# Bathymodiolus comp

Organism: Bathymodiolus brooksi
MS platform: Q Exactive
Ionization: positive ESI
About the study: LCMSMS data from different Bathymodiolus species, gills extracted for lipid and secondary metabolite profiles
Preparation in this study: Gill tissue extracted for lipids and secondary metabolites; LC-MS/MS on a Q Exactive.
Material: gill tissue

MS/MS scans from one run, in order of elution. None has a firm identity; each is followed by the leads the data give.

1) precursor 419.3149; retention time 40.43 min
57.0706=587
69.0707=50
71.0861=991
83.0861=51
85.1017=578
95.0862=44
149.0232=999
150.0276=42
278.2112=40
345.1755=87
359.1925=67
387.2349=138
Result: By mass alone: 85.1017 C6H13+, 83.0861 C6H11+, 71.0861 C5H11+. No formula scored well. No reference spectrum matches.

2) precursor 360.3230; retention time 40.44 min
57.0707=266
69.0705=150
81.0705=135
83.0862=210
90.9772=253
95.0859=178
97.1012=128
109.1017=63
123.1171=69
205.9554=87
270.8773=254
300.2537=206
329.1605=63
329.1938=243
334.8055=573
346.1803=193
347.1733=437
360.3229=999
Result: The ion is C22H43NNaO+. Another ion of the same compound would help confirm this.

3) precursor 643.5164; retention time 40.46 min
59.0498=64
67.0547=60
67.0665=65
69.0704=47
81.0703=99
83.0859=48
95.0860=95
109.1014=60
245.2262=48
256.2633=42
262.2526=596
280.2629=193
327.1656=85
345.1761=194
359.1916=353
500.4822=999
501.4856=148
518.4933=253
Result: The ion is C36H72N2O5P+.

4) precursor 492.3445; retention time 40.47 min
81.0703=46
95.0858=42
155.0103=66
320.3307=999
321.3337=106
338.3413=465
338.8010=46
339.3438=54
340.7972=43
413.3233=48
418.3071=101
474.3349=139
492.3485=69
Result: The ion is C25H51NO6P+.

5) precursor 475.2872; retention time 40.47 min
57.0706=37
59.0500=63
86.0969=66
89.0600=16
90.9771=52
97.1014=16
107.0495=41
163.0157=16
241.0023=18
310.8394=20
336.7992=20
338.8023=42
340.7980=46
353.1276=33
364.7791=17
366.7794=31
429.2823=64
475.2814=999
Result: Losses from the precursor: CH2O2 to 429.2823. By mass alone: 107.0495 C7H7O+, 97.1014 C7H13+, 89.0600 C4H9O2+, 86.0969 C5H12N+. No formula scored well. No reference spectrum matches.

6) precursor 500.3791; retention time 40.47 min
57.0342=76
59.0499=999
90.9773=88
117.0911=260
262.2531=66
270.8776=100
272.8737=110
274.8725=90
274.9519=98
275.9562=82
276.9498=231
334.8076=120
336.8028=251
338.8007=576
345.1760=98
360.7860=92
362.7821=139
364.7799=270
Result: [M+NH4]+ of C24H50O9: PPG (8), CC(O)COC(C)COC(C)COC(C)COC(C)COC(C)COC(C)COC(C)CO, or an isomer much like it. Much of the strong signal is not assigned to this ion.

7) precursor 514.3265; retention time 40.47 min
59.0499=301 = C3H7O+
66.8808=143
89.0601=66
90.9772=57
101.0600=61 = C5H9O2+
117.0910=86 = C6H13O2+
145.9978=73 = C2H6NNaO3P+
176.9924=482 = C3H7NaO5P+
360.7845=73
453.2744=124 = C23H43NaO5P+
471.2844=999 = C23H45NaO6P+
472.2882=127
Result: Likely the lipid LPE O-20:2 (C25H50NO6P, [M+Na]+).

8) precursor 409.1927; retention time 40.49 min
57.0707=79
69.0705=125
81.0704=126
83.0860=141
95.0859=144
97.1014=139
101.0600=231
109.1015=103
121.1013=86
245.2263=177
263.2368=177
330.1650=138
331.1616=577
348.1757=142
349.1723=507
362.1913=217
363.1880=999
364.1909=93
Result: Losses from the precursor: CH2O2 to 363.1880, C2H4O2 to 349.1723. By mass alone: 121.1013 C9H13+, 109.1015 C8H13+, 101.0600 C5H9O2+, 97.1014 C7H13+, 95.0859 C7H11+, 83.0860 C6H11+, 81.0704 C6H9+, 69.0705 C5H9+. No formula scored well. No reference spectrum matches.
